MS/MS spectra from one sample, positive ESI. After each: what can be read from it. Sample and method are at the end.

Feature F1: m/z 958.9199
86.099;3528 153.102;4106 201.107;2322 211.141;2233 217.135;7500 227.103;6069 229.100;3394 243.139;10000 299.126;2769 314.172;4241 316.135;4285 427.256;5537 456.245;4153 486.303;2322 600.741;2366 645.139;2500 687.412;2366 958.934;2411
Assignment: Fragments with one fitting formula: 153.102 C8H13N2O+. No formula scored well. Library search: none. Elutes at 5.0 min.

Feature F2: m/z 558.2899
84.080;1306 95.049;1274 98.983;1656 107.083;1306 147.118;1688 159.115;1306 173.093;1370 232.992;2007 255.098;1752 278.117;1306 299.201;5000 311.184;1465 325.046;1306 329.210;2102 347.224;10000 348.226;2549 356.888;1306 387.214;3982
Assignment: Fragments with one fitting formula: 95.049 C6H7O+. No formula scored well. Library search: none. Elutes at 4.3 min.

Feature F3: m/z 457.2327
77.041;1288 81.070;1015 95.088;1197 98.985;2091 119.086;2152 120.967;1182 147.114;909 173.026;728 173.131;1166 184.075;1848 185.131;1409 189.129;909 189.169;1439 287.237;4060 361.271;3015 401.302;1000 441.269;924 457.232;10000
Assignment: Fragments with one fitting formula: 119.086 C9H11+, 81.070 C6H9+. No formula scored well. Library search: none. Elutes at 8.3 min.

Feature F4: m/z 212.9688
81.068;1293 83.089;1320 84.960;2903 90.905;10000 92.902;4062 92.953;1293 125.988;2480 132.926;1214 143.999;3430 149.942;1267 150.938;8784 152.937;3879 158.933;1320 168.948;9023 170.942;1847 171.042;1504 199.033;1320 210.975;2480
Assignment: Likely inorganic or metal-containing ion. (p = 0.65). Elutes at 15.0 min.

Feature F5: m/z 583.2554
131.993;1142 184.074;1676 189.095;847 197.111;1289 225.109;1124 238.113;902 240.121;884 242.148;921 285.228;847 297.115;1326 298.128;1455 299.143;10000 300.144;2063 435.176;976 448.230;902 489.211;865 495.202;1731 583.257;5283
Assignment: Tentative composition C33H35N4O6+. (p = 0.80). Elutes at 7.0 min.
Assigned peaks: 131.993 C3H2NO5+; 225.109 C7H17N2O6+; 297.115 C21H15NO+•; 298.128 C14H20NO6+; 299.143 C22H19O+; 495.202 C29H27N4O4+ loss of C4H8O2; 583.257 C33H35N4O6+ (precursor)

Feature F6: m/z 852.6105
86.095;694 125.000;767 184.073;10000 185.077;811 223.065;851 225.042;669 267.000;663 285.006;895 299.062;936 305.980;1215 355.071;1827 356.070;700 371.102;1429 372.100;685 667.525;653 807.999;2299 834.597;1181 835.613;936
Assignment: Probably PC 40:5;O, C48H86NO9P, as [M+H]+. (p = 0.75). Elutes at 13.5 min.
Assigned peaks: 125.000 C2H6O4P+; 372.100 C19H19NO5P+

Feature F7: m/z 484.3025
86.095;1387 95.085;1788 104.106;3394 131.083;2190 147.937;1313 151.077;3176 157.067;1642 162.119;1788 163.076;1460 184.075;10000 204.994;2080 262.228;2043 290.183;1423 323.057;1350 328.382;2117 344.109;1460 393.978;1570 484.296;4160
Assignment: Tentative composition C22H47NO8P+. This scan alone may not settle the call. Elutes at 5.1 min.

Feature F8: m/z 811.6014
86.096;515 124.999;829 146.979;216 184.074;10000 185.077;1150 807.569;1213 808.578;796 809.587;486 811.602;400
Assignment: Probably PC 38:4, C46H84NO8P, as [M+H]+. The selected precursor is its M+1 isotope peak. (p = 0.77). Elutes at 14.1 min.

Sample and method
Sample origin: Homo sapiens
MS platform: maXis 4G
Preparation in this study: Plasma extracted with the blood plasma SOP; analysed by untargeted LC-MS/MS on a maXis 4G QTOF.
Material: blood plasma
Clinical group: healthy
Title: Nobel twin study blood plasma
Accession: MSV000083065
